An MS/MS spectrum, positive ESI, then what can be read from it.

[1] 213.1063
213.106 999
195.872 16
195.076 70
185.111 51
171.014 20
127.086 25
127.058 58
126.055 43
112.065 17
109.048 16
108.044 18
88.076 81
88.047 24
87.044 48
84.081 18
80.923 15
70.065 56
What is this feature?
Tentative composition C9H14N3O3+. What was isolated is the M+1 isotope of that ion. Estimated probability 0.70. It comes off at 4.4 min.

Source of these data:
Sample origin: Homo sapiens
Method: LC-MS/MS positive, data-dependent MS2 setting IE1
Treatment: vegan diet
Extract: lyophilized
Material: stool
Data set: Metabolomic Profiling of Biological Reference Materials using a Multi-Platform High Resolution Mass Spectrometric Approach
